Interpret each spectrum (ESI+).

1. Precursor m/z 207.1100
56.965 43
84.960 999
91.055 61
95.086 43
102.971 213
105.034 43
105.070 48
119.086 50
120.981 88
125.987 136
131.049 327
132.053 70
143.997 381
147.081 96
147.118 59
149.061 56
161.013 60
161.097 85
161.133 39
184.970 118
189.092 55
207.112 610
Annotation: Ion formula probably C9H16N2NaO2+. This ion alone may not settle the call. Some main peaks are unassigned, so the spectrum may be mixed. RT 93 s.

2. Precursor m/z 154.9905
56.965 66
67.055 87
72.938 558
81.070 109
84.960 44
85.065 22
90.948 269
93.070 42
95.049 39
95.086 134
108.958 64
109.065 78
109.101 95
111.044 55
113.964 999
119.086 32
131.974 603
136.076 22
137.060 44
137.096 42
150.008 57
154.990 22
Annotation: Likely inorganic or metal-containing ion. Confidence 0.80. RT 90 s.

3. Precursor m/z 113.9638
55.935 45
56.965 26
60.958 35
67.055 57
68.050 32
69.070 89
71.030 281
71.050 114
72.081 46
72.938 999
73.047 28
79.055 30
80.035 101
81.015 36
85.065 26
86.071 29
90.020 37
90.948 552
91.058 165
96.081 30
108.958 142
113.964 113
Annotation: Reads as iron adduct ion (FeC2H4NO+). Confidence 0.97. RT 89 s.

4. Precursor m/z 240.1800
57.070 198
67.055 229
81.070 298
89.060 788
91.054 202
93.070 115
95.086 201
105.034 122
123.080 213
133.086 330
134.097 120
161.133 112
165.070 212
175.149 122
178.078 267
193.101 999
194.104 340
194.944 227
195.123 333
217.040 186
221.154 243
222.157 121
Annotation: Ion formula probably C10H26NO5+. A better scan would help confirm this. RT 85 s.

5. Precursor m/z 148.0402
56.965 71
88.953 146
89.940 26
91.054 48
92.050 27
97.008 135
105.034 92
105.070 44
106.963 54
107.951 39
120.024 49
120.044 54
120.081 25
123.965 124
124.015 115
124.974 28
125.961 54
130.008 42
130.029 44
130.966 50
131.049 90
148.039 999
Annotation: Ion formula probably C8H6NO2+. The call may need more than this one scan. RT 95 s.

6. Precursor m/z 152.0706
56.965 144
79.055 234 C6H7+
81.070 145 C6H9+
88.023 148
93.070 450 C7H9+
95.013 407 C5H3O2+
95.086 165
105.070 202
107.049 347 C7H7O+
107.086 345
109.065 230 C7H9O+
110.060 999 C6H8NO+
111.044 271 C6H7O2+
111.969 373
123.080 359
125.060 195 C7H9O2+
128.019 173
129.979 151
134.060 321 C8H8NO+
135.044 205 C8H7O2+
135.081 166
152.071 865 C8H10NO2+ (precursor)
Annotation: Likely formula C8H9NO2 ([M+H]+, ion C8H10NO2+). Confidence 0.74. RT 97 s.
Structure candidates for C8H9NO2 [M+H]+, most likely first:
- 19% Acetaminophen, CC(=O)Nc1ccc(O)cc1
- 11% 1,2,3,6-Tetrahydrophthalimide, O=C1NC(=O)C2CC=CCC12
- 5% 2-Acetamidophenol, CC(=O)Nc1ccccc1O
- 65% none of these

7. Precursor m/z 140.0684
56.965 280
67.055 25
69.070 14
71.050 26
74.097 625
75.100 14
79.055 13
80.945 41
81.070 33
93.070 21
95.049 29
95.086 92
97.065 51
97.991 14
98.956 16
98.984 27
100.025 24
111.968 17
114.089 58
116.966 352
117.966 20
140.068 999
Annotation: Ion formula probably C5H11NNaO2+. The call may need more than this one scan. Some main peaks are unassigned, so the spectrum may be mixed. RT 91 s.

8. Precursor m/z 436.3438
56.968 66
57.071 72 C4H9+
71.086 128 C5H11+
140.069 110
149.024 999 C8H5O3+
167.034 88 C8H7O4+
201.210 74
207.240 80
241.171 70
359.841 76
Annotation: Likely formula C26H42O4 ([M+NH4]+, ion C26H46NO4+). Class: Benzene and substituted derivatives. Confidence 0.90. RT 93 s.
Structure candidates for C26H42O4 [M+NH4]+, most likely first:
- 11% Dinonyl phthalate, CCCCCCCCCOC(=O)c1ccccc1C(=O)OCCCCCCCCC
- 5% Octyl decyl phthalate, CCCCCCCCCCOC(=O)c1ccccc1C(=O)OCCCCCCCC
- 4% 1-O-heptyl 2-O-undecyl benzene-1,2-dicarboxylate, CCCCCCCCCCCOC(=O)c1ccccc1C(=O)OCCCCCCC
- 3% bis(2-ethylheptyl) benzene-1,2-dicarboxylate, CCCCCC(CC)COC(=O)c1ccccc1C(=O)OCC(CC)CCCCC
- 77% none of these

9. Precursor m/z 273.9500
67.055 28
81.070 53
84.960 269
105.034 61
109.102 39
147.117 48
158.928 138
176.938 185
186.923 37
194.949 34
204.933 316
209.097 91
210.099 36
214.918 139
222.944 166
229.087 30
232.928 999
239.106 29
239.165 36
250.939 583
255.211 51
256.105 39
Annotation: Likely inorganic or metal-containing ion. Confidence 0.80. RT 82 s.

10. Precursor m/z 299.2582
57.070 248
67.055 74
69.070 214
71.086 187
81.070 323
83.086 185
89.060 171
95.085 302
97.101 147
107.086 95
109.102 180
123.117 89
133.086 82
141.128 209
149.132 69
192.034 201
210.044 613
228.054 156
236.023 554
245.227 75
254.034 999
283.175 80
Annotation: Likely formula C18H34O3 ([M+H]+, ion C18H35O3+). Some main peaks are unassigned, so the spectrum may be mixed. RT 93 s.

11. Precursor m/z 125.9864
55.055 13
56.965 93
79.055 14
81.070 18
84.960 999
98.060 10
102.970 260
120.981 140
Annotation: Reads as calcium adduct ion (CaC3H4NO2+). Confidence 0.65. RT 88 s.

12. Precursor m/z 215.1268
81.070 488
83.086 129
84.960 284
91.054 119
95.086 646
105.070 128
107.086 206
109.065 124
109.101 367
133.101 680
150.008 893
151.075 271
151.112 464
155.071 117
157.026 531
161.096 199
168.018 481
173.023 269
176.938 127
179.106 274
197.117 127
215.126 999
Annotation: Mass differences fit H2O to 197.117, 2 H2O to 179.106, 3 H2O to 161.096. Low-mass fragments fit 155.071 C8H11O3+, 151.112 C10H15O+, 109.101 C8H13+, 109.065 C7H9O+, 107.086 C8H11+, 95.086 C7H11+, 83.086 C6H11+, 81.070 C6H9+. RT 95 s.

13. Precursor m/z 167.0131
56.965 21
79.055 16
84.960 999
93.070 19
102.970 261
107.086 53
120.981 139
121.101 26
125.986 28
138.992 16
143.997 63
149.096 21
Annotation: Likely inorganic or metal-containing ion. Confidence 0.80. RT 87 s.

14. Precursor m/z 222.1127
58.066 374 C3H8N+
91.054 217 C7H7+
93.070 37 C7H9+
95.086 44 C7H11+
105.034 563 C7H5O+
106.037 71
119.049 395 C8H7O+
119.086 86 C9H11+
131.049 134 C9H7O+
133.065 40 C9H9O+
135.044 116 C8H7O2+
137.060 85 C8H9O2+
161.096 38 C11H13O+
161.133 88
163.039 148 C9H7O3+
163.075 240 C10H11O2+
176.981 124
178.123 458 C11H16NO+
181.072 83
181.086 59 C10H13O3+
199.997 128
222.113 999 C12H16NO3+ (precursor)
Annotation: Likely formula C12H16NO3 ([M]+, ion C12H16NO3+). Confidence 0.75. RT 92 s.
Structure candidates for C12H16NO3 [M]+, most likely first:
- 17% C[N+](C)(C)C(C(=O)O)C(=O)c1ccccc1 (in silico)
- 83% none of these

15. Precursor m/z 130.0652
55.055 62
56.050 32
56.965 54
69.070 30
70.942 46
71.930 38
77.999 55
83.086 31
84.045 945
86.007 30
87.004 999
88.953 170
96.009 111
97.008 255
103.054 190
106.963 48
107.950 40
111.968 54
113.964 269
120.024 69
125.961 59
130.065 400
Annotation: Ion formula probably C9H8N+. A better scan would help confirm this. Some main peaks are unassigned, so the spectrum may be mixed. RT 83 s.

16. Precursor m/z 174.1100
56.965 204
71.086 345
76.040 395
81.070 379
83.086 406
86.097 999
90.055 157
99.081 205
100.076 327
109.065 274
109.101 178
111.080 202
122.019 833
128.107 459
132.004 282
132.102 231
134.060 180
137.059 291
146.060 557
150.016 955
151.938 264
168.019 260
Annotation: Low-mass fragments fit 100.076 C5H10NO+. RT 100 s.

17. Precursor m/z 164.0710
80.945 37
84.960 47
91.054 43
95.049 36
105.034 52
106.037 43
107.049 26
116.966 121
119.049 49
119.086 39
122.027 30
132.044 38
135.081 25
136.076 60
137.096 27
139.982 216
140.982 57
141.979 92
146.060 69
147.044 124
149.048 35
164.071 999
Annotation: Likely formula C9H9NO2 ([M+H]+, ion C9H10NO2+). RT 87 s.

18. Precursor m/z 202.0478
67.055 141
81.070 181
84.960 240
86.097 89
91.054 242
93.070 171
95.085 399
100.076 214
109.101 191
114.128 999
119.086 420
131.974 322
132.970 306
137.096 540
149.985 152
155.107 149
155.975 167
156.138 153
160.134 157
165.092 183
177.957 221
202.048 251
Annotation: Ion formula probably C9H9NNaO3+. This ion alone may not settle the call. Some main peaks are unassigned, so the spectrum may be mixed. RT 89 s.

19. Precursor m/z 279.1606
56.965 51
57.070 73 C4H9+
67.055 68 C5H7+
81.070 114 C6H9+
84.044 76
84.960 106
105.034 999 C7H5O+
119.843 60
144.066 370
149.024 442 C8H5O3+
165.092 317 C10H13O2+
200.919 115
218.931 79
219.057 71
228.914 88
239.961 54
243.139 68 C16H19O2+
256.909 96
273.923 65
279.156 354 C16H23O4+ (precursor)
Annotation: Likely formula C16H22O4 ([M+H]+, ion C16H23O4+). A better scan would help confirm this. Confidence 0.73. RT 88 s.
Structure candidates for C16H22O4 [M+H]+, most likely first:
- 26% Dibutyl phthalate, CCCCOC(=O)c1ccccc1C(=O)OCCCC
- 6% Diisobutyl phthalate, CC(C)COC(=O)c1ccccc1C(=O)OCC(C)C
- 3% di-sec-butyl phthalate, CCC(C)OC(=O)c1ccccc1C(=O)OC(C)CC
- 65% none of these

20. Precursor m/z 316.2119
57.071 29
81.070 23
84.081 66 C5H10N+
85.029 15
85.065 32
99.044 24
102.092 92 C5H12NO+
115.039 33
123.117 34
144.066 21
159.065 281 C7H11O4+
176.092 313 C7H14NO4+
187.111 21
209.983 16
216.124 993 C10H18NO4+
217.127 21
231.021 19
232.929 63
250.938 28
316.212 999 C16H30NO5+ (precursor)
Annotation: [M+H]+ of C16H29NO5; best candidate, uncertain: COC(=O)CCC(=O)OCCN1C(C)(C)CC(O)CC1(C)C. Confidence 0.65. RT 83 s.
Structure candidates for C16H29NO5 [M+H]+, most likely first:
- 65% COC(=O)CCC(=O)OCCN1C(C)(C)CC(O)CC1(C)C
- 6% C=C(CC(=O)OC)OOCCN1C(C)(C)CC(O)CC1(C)C
- 3% COC(=O)CCC(=O)OCCN1C(C)(C)CCC(O)C1(C)C
- 26% none of these

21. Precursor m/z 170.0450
55.055 86 C4H7+
67.055 50 C5H7+
79.055 48 C6H7+
81.070 108
83.086 62
88.953 103
89.071 48
93.070 38
95.013 999 C5H3O2+
95.086 73
97.101 64
105.034 62
107.086 62
109.065 55
109.101 68
111.044 89 C6H7O2+
123.081 108
123.117 52
124.039 400 C6H6NO2+
125.060 63
133.101 51
152.035 48 C7H6NO3+
Annotation: Likely N-(2-furoyl)glycine, O=C(O)CNC(=O)c1ccco1 or a close isomer (C7H7NO4, [M+H]+). Confidence 0.79. RT 90 s.
Structure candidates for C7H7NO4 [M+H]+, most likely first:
- 42% N-(2-furoyl)glycine, O=C(O)CNC(=O)c1ccco1
- 58% none of these

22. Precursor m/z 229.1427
67.055 129 C5H7+
81.070 342 C6H9+
91.054 168 C7H7+
93.070 75 C7H9+
95.086 134 C7H11+
105.034 132 C7H5O+
105.070 165 C8H9+
107.086 160 C8H11+
109.065 127 C7H9O+
119.086 181 C9H11+
121.101 138 C9H13+
123.117 126 C9H15+
125.107 180
126.091 360
133.101 154 C10H13+
147.117 999 C11H15+
151.039 198
165.128 467 C11H17O+
175.112 213 C12H15O+
185.129 435
193.122 235 C12H17O2+
229.143 621 C12H21O4+ (precursor)
Annotation: Tentatively the lipid FA 12:2;O2 (C12H20O4, [M+H]+). Confidence 0.53. RT 94 s.

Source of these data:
Acquired on: Q Exactive
Study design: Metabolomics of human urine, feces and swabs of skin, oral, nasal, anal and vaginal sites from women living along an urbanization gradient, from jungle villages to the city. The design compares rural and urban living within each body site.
Method: C18 positive ESI, Q Exactive
Run type: blank
Title: Amerindians UrbanizationGradient
Accession: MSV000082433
